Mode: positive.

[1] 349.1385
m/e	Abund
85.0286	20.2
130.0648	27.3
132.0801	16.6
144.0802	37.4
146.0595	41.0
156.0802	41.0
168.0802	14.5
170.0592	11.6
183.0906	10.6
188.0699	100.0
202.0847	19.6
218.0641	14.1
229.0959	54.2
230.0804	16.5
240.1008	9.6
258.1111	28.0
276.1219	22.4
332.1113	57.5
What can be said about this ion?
C17H21N2O6+; most likely C17H20N2O6 as [M+H]+. No structure assigned.
Assigned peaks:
  85.0286: C4H5O2+
  130.0648: C9H8N+
  132.0801: C9H10N+
  144.0802: C10H10N+
  146.0595: C9H8NO+
  156.0802: C11H10N+ (C6H11NO6 lost)
  168.0802: C12H10N+ (C5H11NO6 lost)
  170.0592: C11H8NO+ (C6H13NO5 lost)
  183.0906: C12H11N2+ (C5H10O6 lost)
  188.0699: C11H10NO2+ (C6H11NO4 lost)
  202.0847: C12H12NO2+ (C5H9NO4 lost)
  218.0641: C8H12NO6+ (C9H9N lost)
  229.0959: C13H13N2O2+ (C4H8O4 lost)
  230.0804: C13H12NO3+ (C4H9NO3 lost)
  240.1008: C15H14NO2+ (C2H7NO4 lost)
  258.1111: C15H16NO3+ (C2H5NO3 lost)
  276.1219: C15H18NO4+ (C2H3NO2 lost)
  332.1113: C17H18NO6+ (NH3 lost)

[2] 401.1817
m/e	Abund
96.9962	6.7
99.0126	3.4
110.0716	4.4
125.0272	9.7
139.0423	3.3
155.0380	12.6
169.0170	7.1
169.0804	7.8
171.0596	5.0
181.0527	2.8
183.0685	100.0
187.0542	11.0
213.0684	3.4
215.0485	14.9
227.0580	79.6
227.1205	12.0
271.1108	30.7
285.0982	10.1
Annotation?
Formula candidates: C18H30N2O6P+ 0.11.

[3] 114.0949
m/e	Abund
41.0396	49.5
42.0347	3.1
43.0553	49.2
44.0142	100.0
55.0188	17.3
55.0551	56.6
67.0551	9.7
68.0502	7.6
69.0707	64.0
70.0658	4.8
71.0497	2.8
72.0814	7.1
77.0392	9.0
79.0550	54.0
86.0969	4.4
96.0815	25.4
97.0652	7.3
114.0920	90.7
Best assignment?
No confident match or formula.

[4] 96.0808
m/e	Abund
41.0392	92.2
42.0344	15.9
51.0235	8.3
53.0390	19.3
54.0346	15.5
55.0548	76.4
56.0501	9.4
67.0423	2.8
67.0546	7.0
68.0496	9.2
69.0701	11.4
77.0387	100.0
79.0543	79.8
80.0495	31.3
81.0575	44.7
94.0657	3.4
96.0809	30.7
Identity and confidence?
Composition C6H10N+; not identified further.
Assigned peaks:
  41.0392: C3H5+ (C3H5N lost)
  42.0344: C2H4N+ (C4H6 lost)
  51.0235: C4H3+ (C2H7N lost)
  53.0390: C4H5+ (C2H5N lost)
  54.0346: C3H4N+ (C3H6 lost)
  55.0548: C4H7+ (C2H3N lost)
  56.0501: C3H6N+ (C3H4 lost)
  67.0546: C5H7+ (CH3N lost)
  68.0496: C4H6N+ (C2H4 lost)
  69.0701: C5H9+ (HCN lost)
  79.0543: C6H7+ (NH3 lost)
  80.0495: C5H6N+ (CH4 lost)
  96.0809: C6H10N+ precursor

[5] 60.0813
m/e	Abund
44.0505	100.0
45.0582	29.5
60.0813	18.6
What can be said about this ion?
Composition C3H10N+; not identified further. May be an in-source fragment.
Assigned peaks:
  44.0505: C2H6N+ (CH4 lost)
  60.0813: C3H10N+ precursor

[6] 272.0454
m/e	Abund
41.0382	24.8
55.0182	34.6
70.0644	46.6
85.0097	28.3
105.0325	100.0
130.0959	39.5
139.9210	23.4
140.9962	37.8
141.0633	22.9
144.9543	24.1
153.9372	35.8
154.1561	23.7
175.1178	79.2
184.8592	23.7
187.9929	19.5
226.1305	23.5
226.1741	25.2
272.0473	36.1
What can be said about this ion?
Composition C11H11N3NaO2S+; not identified further. Another ion of the same compound would help confirm this.

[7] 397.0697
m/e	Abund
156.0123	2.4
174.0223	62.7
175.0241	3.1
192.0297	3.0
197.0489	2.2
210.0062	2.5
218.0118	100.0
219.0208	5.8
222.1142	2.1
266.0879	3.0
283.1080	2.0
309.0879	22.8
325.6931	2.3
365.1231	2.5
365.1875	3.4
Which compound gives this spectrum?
Formula candidates: C16H17N2O8S+ 0.29.

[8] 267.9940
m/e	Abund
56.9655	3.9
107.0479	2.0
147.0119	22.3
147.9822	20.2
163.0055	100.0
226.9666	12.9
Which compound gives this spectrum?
Formula candidates: C10H7ClN3O2S+ 0.54. The first would be C10H6ClN3O2S as [M+H]+. Assuming C10H7ClN3O2S+: fragments: 226.9666 C8H4ClN2O2S+, 163.0055 C8H4ClN2+.

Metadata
Source: Homo sapiens
Mass spectrometer: 6545 Q-TOF LC/MS
Study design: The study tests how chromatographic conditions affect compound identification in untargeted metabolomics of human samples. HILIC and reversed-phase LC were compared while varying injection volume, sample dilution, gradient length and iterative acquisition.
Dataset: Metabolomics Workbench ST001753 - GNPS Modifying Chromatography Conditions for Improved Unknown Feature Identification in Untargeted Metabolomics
